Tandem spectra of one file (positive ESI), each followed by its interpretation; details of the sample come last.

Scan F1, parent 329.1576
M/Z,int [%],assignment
329.158,100.0,C14H26NaO7+ precursor
98.985,42.9,
293.212,18.2,
185.042,16.8,C6H10NaO5+ loss of C8H16O2
81.071,13.3,C6H9+
125.097,11.1,C8H13O+
311.223,10.8,
275.202,9.1,
93.071,8.2,C7H9+
95.086,8.1,C7H11+
Result: Ion formula probably C14H26NaO7+. The call may need more than this one scan. (p = 0.55). RT = 12.7 min

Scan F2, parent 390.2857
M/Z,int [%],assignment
149.024,100.0,C8H5O3+
107.050,99.9,C7H7O+
71.086,15.2,C5H11+
167.034,14.8,C8H7O4+
266.118,14.0,
108.053,10.1,
57.071,8.3,C4H9+
160.076,7.5,C10H10NO+
372.160,5.8,
267.121,5.0,
Result: Ion formula probably C20H40NO6+. (p = 0.51). RT = 16.7 min

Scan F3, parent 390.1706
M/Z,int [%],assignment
107.050,100.0,C7H7O+
149.024,44.1,C8H5O3+
266.118,19.2,C17H16NO2+ loss of C7H8O2
108.053,7.2,
71.086,6.2,C5H11+
167.035,6.0,C8H7O4+
372.160,5.6,
160.076,5.3,C10H10NO+
284.128,4.1,
Result: Ion formula probably C24H24NO4+. (p = 0.64). RT = 16.7 min

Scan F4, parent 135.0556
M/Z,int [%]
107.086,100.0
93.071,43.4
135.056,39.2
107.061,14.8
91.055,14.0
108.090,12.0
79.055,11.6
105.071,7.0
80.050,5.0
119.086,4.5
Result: Ion C7H7N2O+, likely [M+H]+ of C7H6N2O; structure open. Some main peaks are unassigned, so the spectrum may be mixed. RT = 14.1 min

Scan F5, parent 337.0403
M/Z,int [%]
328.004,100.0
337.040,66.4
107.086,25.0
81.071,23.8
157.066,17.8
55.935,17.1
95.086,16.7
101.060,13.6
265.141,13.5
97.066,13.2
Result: Small ions: 107.086 C8H11+, 101.060 C5H9O2+, 97.066 C6H9O+, 95.086 C7H11+, 81.071 C6H9+. RT = 14.2 min

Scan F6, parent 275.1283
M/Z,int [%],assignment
137.060,100.0,C8H9O2+ loss of C8H10O2
151.076,97.9,C9H11O2+ loss of C7H8O2
275.132,36.9,C16H19O4+ precursor
91.055,23.0,C7H7+ loss of C9H12O4
105.071,21.1,C8H9+ loss of C8H10O4
138.064,18.5,
119.086,17.2,C9H11+ loss of C7H8O4
133.102,14.4,C10H13+ loss of C6H6O4
152.079,12.9,
147.117,10.4,C11H15+ loss of C5H4O4
Result: [M+H]+ of C16H18O4; a weak lead is COc1cc(O)cc(CCc2ccc(O)c(OC)c2)c1 or something close to it. (p = 0.59). RT = 16.7 min.
Chance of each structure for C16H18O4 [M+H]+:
- COc1cc(O)cc(CCc2ccc(O)c(OC)c2)c1, p=0.07
- Gigantol, COc1cc(O)cc(CCc2ccc(OC)c(O)c2)c1, p=0.05
- other, p=0.88

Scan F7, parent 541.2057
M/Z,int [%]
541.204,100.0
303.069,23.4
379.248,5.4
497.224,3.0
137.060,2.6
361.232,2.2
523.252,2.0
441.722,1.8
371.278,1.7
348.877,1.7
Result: Unknown. RT = 13.7 min

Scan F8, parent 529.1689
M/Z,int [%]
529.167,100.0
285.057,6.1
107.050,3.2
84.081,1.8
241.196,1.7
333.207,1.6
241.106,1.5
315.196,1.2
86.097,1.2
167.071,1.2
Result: Small ions: 167.071 C9H11O3+, 107.050 C7H7O+, 86.097 C5H12N+, 84.081 C5H10N+. Possible markers: 86.097 (leucine or isoleucine immonium), 84.081 (lysine or pipecolate immonium). RT = 14.2 min

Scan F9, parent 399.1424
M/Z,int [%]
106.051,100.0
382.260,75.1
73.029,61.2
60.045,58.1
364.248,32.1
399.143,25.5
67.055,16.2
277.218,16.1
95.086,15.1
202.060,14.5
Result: Small ions: 106.051 C3H8NO3+, 95.086 C7H11+, 73.029 C3H5O2+, 67.055 C5H7+. RT = 15.7 min

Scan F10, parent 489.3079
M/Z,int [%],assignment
70.066,100.0,C4H8N+
327.216,57.6,C16H29N3O4+•
120.081,37.1,C8H10N+
86.097,20.8,C5H12N+
217.134,20.4,C13H17N2O+
376.224,19.7,
137.060,10.7,C8H9O2+
281.209,9.5,C12H29N2O5+
177.056,9.1,C10H9O3+
163.076,8.8,C10H11O2+
Result: Ion C26H41N4O5+, likely [M+H]+ of C26H40N4O5; structure open. (p = 0.82). RT = 13.0 min.
Chance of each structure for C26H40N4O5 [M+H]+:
- CCC(C)C(NC(=O)C(Cc1ccccc1)NC(=O)C1CCCN1C(=O)C(N)CC(C)C)C(=O)O (in silico), p=0.04
- CC(C)CC(N)C(=O)N1CCCC1C(=O)NC(Cc1ccccc1)C(=O)NC(CC(C)C)C(=O)O (in silico), p=0.04
- CCC(C)C(N)C(=O)N1CCCC1C(=O)NC(Cc1ccccc1)C(=O)NC(C(=O)O)C(C)CC (in silico), p=0.03
- other, p=0.89

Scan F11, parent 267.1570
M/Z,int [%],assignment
267.158,100.0,C13H24NaO4+ precursor
109.102,54.2,C8H13+ loss of C5H11NaO4
95.086,48.2,C7H11+ loss of C6H13NaO4
81.071,47.9,C6H9+ loss of C7H15NaO4
67.055,47.0,C5H7+
93.071,27.9,C7H9+ loss of C6H15NaO4
79.055,25.0,C6H7+ loss of C7H17NaO4
249.186,23.7,
73.029,20.7,C3H5O2+ loss of C10H19NaO2
89.061,19.5,C4H9O2+ loss of C9H15NaO2
Result: Ion formula probably C13H24NaO4+. The call may need more than this one scan. (p = 0.73). RT = 13.4 min.
Chance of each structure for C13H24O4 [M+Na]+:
- Brassylic acid, O=C(O)CCCCCCCCCCCC(=O)O, p=0.14
- 12-methoxy-12-oxododecanoic acid, COC(=O)CCCCCCCCCCC(=O)O, p=0.03
- other, p=0.83

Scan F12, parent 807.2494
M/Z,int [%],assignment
807.255,100.0,C39H44NaO17+ precursor
131.050,63.8,C9H7O+
247.058,41.5,C11H12NaO5+
107.050,33.9,C7H7O+
645.194,18.9,
315.083,6.9,
203.053,6.3,
409.112,5.3,C17H22NaO10+
205.047,5.2,
646.196,3.7,
Result: Ion formula probably C39H44NaO17+. (p = 0.51). RT = 15.9 min

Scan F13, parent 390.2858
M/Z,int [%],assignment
149.024,100.0,C8H5O3+
71.086,14.6,C5H11+
167.034,11.8,C8H7O4+
57.071,8.5,C4H9+
309.207,6.2,C18H29O4+ loss of C2H11NO2
Result: Ion formula probably C20H40NO6+. The call may need more than this one scan. (p = 0.71). RT = 15.8 min

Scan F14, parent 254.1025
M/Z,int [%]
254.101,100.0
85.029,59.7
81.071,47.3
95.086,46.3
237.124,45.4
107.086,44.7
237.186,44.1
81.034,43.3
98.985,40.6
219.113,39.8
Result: Tentative formulas, best first: C12H16NO5+, score 0.79. Top candidate: [M+H]+ of C12H15NO5. Assuming C12H16NO5+: main product ions: 107.086 C8H11+, 95.086 C7H11+, 85.029 C4H5O2+, 81.071 C6H9+, 81.034 C5H5O+. RT = 16.3 min

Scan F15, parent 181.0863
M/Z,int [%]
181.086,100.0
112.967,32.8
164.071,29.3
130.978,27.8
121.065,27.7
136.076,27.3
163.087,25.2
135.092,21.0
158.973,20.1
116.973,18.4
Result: Ion formula probably C10H13O3+. RT = 15.2 min

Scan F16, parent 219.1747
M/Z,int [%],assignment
219.175,100.0,C15H23O+ precursor
189.092,68.6,
131.086,41.7,C10H11+ loss of C5H12O
146.061,38.2,
174.068,37.2,
159.117,36.0,C12H15+ loss of C3H8O
201.090,28.3,
159.081,23.4,
119.086,22.4,C9H11+ loss of C6H12O
145.102,22.4,C11H13+ loss of C4H10O
Result: Composition C15H23O+; not identified further. (p = 1.00). RT = 12.7 min

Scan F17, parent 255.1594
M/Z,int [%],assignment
95.086,100.0,C7H11+ loss of C7H12O4
157.065,41.1,C11H9O+ loss of C3H14O3
67.055,39.6,C5H7+ loss of C9H16O4
109.101,27.8,C8H13+ loss of C6H10O4
155.070,24.5,C8H11O3+ loss of C6H12O
81.070,16.5,C6H9+ loss of C8H14O4
93.070,15.7,C7H9+ loss of C7H14O4
132.903,15.6,
237.149,15.1,
237.124,14.5,
Result: Ion C14H23O4+, likely [M+H]+ of C14H22O4; structure open. (p = 0.85). RT = 17.8 min

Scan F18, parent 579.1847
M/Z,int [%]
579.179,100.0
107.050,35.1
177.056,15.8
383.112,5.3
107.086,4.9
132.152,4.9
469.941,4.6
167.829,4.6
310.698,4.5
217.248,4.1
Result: Tentative formulas, best first: C29H32NaO11+, score 0.57. Top candidate: [M+Na]+ of C29H32O11. Assuming C29H32NaO11+: fragment formulas: 383.112 C19H20NaO7+, 177.056 C10H9O3+, 107.086 C8H11+, 107.050 C7H7O+. RT = 14.1 min

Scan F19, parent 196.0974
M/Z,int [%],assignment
196.098,100.0,C10H14NO3+ precursor
150.092,70.3,C9H12NO+ loss of CH2O2
179.083,52.3,
137.071,39.2,
137.060,36.2,C8H9O2+ loss of C2H5NO
168.103,32.9,C9H14NO2+ loss of CO
179.120,32.1,
122.097,32.0,C8H12N+ loss of C2H2O3
178.086,31.3,C10H12NO2+ loss of H2O
109.065,29.3,C7H9O+ loss of C3H5NO2
Result: Composition C10H14NO3+; not identified further. This scan alone may not settle the call. (p = 0.97). RT = 13.3 min

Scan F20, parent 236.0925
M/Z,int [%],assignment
219.175,100.0,
236.092,96.3,C12H14NO4+ precursor
81.071,81.7,C6H9+ loss of C6H5NO4
95.086,71.4,C7H11+ loss of C5H3NO4
69.071,69.1,C5H9+ loss of C7H5NO4
121.102,67.7,C9H13+ loss of C3HNO4
93.071,55.9,C7H9+ loss of C5H5NO4
109.102,49.1,
97.065,46.4,C6H9O+ loss of C6H5NO3
95.050,42.7,C6H7O+ loss of C6H7NO3
Result: Composition C12H14NO4+; not identified further. (p = 0.97). RT = 16.3 min

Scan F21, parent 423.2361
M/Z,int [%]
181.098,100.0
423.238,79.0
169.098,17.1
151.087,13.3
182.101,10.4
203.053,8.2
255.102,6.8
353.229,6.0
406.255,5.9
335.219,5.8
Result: Composition C21H36NaO7+; not identified further. Another ion of the same compound would help confirm this. RT = 15.9 min

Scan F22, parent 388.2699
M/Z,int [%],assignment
371.227,100.0,
167.071,97.2,C9H11O3+
74.061,90.1,C3H8NO+
120.066,80.2,C4H10NO3+
89.060,78.5,C4H9O2+
251.108,59.7,
352.250,56.8,C20H34NO4+ loss of 2 H2O
137.060,54.0,C8H9O2+
107.050,28.9,C7H7O+
361.144,28.2,
Result: Ion C20H38NO6+, likely [M+H]+ of C20H37NO6; structure open. (p = 0.92). RT = 16.0 min

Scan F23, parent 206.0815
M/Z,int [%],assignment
116.053,100.0,
105.071,87.9,C8H9+ loss of C3H3NO3
206.082,52.7,C11H12NO3+ precursor
122.097,46.3,C8H12N+ loss of C3O3
88.022,35.1,
57.071,27.1,
188.071,21.5,C11H10NO2+ loss of H2O
81.034,20.0,C5H5O+ loss of C6H7NO2
189.103,14.6,
160.077,12.9,C10H10NO+ loss of CH2O2
Result: Composition C11H12NO3+; not identified further. (p = 0.94). RT = 18.4 min

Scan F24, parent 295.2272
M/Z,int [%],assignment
277.216,100.0,
95.086,91.6,C7H11+
295.227,87.6,C18H31O3+ precursor
109.102,84.5,C8H13+ loss of C10H18O3
67.055,74.2,C5H7+
81.071,69.5,C6H9+
93.071,68.9,C7H9+
121.102,48.1,C9H13+ loss of C9H18O3
107.086,41.4,C8H11+ loss of C10H20O3
97.102,40.6,C7H13+ loss of C11H18O3
Result: Composition C18H31O3+; not identified further. (p = 1.00). RT = 16.8 min

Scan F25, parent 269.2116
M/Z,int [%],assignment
184.053,100.0,
253.181,40.7,C15H25O3+ loss of CH4
105.034,36.9,C7H5O+ loss of C9H24O2
95.086,31.3,C7H11+ loss of C9H18O3
185.056,31.0,
215.071,26.5,
93.071,24.7,C7H9+ loss of C9H20O3
81.071,22.9,C6H9+ loss of C10H20O3
227.070,22.5,
147.117,20.7,C11H15+ loss of C5H14O3
Result: Ion formula probably C16H29O3+. (p = 0.83). RT = 13.0 min

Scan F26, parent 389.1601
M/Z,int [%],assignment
389.160,100.0,C21H25O7+ precursor
181.050,90.9,C9H9O4+
209.081,33.0,C11H13O4+ loss of C10H12O3
137.060,27.3,C8H9O2+
177.055,27.0,C10H9O3+
371.150,21.6,C21H23O6+ loss of H2O
167.071,20.9,C9H11O3+
55.019,16.8,C3H3O+
131.050,14.1,C9H7O+
175.076,12.3,C11H11O2+
Result: Ion C21H25O7+, likely [M+H]+ of C21H24O7; structure open. (p = 0.74). RT = 13.2 min.
Chance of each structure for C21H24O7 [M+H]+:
- Medioresil, COc1cc(C2OCC3C(c4cc(OC)c(O)c(OC)c4)OCC23)ccc1O, p=0.12
- COc1cc(CC2COCC2C(=O)c2cc(OC)c(O)c(OC)c2)ccc1O (in silico), p=0.11
- other, p=0.77

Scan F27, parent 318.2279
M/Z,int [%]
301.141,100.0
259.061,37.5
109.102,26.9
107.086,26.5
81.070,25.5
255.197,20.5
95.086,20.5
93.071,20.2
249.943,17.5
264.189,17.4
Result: Small ions: 109.102 C8H13+, 107.086 C8H11+, 95.086 C7H11+, 93.071 C7H9+, 81.070 C6H9+. RT = 16.1 min

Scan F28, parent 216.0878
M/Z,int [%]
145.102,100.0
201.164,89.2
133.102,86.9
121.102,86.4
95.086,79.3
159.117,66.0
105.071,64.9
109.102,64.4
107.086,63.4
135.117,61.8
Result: Unknown. RT = 16.2 min

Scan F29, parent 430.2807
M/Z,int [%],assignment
102.056,100.0,C4H8NO2+
120.066,72.8,C4H10NO3+
394.259,68.5,
74.061,65.3,C3H8NO+
376.249,57.4,
412.270,48.3,
56.050,44.4,C3H6N+
275.201,34.4,
293.212,32.4,C18H29O3+ loss of C4H11NO4
125.097,30.6,C8H13O+
Result: Ion C22H40NO7+, likely [M+H]+ of C22H39NO7; structure open. (p = 0.77). RT = 13.0 min

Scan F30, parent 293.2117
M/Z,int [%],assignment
293.213,100.0,C18H29O3+ precursor
276.197,70.6,
275.201,61.6,C18H27O2+ loss of H2O
81.071,36.9,C6H9+
95.086,33.7,C7H11+ loss of C11H18O3
93.071,32.4,C7H9+
67.055,29.8,C5H7+
69.071,27.5,C5H9+
79.055,24.4,C6H7+
250.180,24.2,
Result: Composition C18H29O3+; not identified further. (p = 0.99). RT = 12.6 min

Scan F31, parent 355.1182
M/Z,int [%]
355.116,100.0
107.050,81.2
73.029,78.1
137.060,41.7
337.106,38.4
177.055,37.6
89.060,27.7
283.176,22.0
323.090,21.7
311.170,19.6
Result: Small ions: 107.050 C7H7O+, 89.060 C4H9O2+, 73.029 C3H5O2+. Possible markers: 89.060 (polyethylene glycol unit). RT = 12.7 min

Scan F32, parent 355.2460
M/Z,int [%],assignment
355.247,100.0,C18H36NaO5+ precursor
73.029,11.4,C3H5O2+
89.060,4.0,
293.212,3.2,
283.176,3.1,
81.070,3.0,C6H9+
338.271,2.6,
133.087,2.5,
106.050,2.5,
95.086,1.5,C7H11+
Result: Ion C18H36NaO5+, likely [M+Na]+ of C18H36O5; structure open. Likely class: Fatty Acyls. Another ion of the same compound would help confirm this. (p = 0.86). RT = 15.7 min

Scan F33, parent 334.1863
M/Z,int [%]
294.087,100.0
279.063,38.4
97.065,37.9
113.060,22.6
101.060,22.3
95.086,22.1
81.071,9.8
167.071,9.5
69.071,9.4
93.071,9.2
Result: Ion formula probably C15H28NO7+. The call may need more than this one scan. Some main peaks are unassigned, so the spectrum may be mixed. RT = 15.1 min

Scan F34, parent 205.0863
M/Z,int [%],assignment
116.053,100.0,
145.065,93.9,C10H9O+ loss of C2H4O2
173.060,70.2,C11H9O2+ loss of CH4O
117.071,45.8,C9H9+ loss of C3H4O3
81.034,42.7,C5H5O+ loss of C7H8O2
149.024,41.6,C8H5O3+ loss of C4H8
88.022,36.1,
188.071,28.6,
115.055,25.7,C9H7+ loss of C3H6O3
187.088,20.8,
Result: Composition C12H13O3+; not identified further. (p = 1.00). RT = 14.6 min

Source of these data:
Organism or sample type: Cyrtopodium glutiniferum
Mass spectrometer: Q Exactive Plus
Preparation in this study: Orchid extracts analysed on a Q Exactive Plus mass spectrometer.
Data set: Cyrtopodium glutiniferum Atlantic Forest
